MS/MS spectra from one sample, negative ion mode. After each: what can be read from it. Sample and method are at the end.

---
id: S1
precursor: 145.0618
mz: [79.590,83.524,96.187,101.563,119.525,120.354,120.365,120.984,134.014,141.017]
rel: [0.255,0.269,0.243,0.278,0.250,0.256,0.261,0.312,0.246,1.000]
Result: Best ion formula, uncertain: C5H9N2O3-. Much of the strong signal is not assigned to this ion.

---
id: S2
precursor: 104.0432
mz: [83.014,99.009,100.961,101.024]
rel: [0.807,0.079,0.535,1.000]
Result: Best ion formula, uncertain: C4H7O3-. The selected precursor is its M+1 isotope peak.

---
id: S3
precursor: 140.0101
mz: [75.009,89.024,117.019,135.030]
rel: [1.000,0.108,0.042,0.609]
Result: Low-mass fragments fit 89.024 C3H5O3-, 75.009 C2H3O3-.

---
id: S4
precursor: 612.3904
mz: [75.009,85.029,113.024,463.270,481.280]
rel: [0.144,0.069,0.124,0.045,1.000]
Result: Low-mass fragments fit 113.024 C5H5O3-, 85.029 C4H5O2-, 75.009 C2H3O3-. Formula candidates: C29H59NO10P- (score 0.20, explains 100%).

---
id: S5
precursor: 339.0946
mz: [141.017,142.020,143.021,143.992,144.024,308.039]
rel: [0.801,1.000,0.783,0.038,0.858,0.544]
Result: Formula candidates: C14H19N4O2S2- (score 0.12, explains 81%).

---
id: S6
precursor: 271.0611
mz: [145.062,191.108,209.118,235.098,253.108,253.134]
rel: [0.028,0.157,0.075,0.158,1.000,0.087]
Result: Best ion formula, uncertain: C15H11O5-. Much of the strong signal is not assigned to this ion.

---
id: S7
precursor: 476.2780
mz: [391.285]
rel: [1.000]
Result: Probably LPE 18:2, C23H44NO7P, as [M-H]-. Confidence 0.72.

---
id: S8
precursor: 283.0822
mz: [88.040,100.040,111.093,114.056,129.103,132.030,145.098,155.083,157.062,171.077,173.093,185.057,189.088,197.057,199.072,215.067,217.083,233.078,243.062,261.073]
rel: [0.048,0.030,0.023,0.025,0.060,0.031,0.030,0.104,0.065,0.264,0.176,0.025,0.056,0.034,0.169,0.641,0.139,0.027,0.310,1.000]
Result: Low-mass fragments fit 173.093 C7H13N2O3-, 171.077 C7H11N2O3-, 157.062 C6H9N2O3-.

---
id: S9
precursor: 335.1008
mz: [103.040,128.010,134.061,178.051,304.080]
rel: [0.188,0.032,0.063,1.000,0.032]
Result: Low-mass fragments fit 103.040 C4H7O3-. Formula candidates: C14H15N4O6- (score 0.08, explains 100%).

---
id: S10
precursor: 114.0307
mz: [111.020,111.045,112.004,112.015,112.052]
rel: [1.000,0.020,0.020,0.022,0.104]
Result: Best ion formula, uncertain: C3H4N3O2-. Much of the strong signal is not assigned to this ion.

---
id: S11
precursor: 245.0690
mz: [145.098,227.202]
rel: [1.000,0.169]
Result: Low-mass fragments fit 145.098 C6H13N2O2-. Formula candidates: C10H14ClN2O3- (score 0.10, explains 60%).

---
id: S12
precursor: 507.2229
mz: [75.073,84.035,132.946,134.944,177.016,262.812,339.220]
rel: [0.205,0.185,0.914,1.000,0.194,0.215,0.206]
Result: Best ion formula, uncertain: C26H35O10-. Much of the strong signal is not assigned to this ion.

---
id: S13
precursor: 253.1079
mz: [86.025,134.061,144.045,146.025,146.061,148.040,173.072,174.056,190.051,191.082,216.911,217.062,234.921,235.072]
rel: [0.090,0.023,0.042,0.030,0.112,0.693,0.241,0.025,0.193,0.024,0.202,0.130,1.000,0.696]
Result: Best ion formula, uncertain: C13H17O5-. Much of the strong signal is not assigned to this ion.

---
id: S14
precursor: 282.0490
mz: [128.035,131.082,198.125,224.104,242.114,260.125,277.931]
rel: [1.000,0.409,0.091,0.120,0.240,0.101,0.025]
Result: Low-mass fragments fit 131.082 C5H11N2O2-, 128.035 C5H6NO3-. Formula candidates: C7H13N3O7P- (score 0.32, explains 49%).

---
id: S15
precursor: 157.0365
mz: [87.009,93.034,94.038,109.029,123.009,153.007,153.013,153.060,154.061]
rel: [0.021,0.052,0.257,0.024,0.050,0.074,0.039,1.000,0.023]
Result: Best ion formula, uncertain: C4H5N4O3-. Much of the strong signal is not assigned to this ion.

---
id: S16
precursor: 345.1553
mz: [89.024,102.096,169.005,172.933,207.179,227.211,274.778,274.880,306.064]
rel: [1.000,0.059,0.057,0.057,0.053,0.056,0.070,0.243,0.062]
annotation: ["C3H5O3-",null,null,null,null,null,null,null,null]
Result: Best ion formula, uncertain: C16H25O8-. Confidence 0.59.

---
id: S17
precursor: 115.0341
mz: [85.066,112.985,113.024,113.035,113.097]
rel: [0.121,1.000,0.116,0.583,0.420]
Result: No annotation.

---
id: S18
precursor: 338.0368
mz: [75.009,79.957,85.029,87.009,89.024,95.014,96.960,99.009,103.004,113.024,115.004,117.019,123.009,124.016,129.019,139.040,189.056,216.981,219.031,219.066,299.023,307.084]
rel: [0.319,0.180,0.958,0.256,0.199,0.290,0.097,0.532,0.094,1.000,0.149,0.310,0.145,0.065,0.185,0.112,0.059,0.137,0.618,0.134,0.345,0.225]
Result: Low-mass fragments fit 115.004 C4H3O4-, 113.024 C5H5O3-, 103.004 C3H3O4-, 99.009 C4H3O3-, 95.014 C5H3O2-, 89.024 C3H5O3-, 87.009 C3H3O3-, 85.029 C4H5O2-, 75.009 C2H3O3-.

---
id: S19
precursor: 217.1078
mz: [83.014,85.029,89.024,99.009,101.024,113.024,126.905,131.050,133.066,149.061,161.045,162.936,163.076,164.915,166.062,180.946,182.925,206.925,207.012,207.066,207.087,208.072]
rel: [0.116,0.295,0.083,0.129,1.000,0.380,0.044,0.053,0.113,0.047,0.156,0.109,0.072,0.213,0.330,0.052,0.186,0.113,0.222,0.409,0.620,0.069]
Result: Ion formula C10H17O5-; adduct and structure open.

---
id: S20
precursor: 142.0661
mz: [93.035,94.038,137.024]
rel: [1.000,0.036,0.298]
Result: Best ion formula, uncertain: C10H8N-. Much of the strong signal is not assigned to this ion.

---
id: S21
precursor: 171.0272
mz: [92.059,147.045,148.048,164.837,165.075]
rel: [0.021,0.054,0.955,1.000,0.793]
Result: Best ion formula, uncertain: C5H8NaO5-. Another ion of the same compound would help confirm this. Much of the strong signal is not assigned to this ion.

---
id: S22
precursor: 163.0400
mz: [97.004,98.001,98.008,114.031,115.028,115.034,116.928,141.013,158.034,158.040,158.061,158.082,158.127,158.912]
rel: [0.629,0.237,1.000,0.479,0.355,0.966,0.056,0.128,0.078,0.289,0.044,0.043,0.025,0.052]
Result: Best ion formula, uncertain: C9H7O3-. Much of the strong signal is not assigned to this ion.
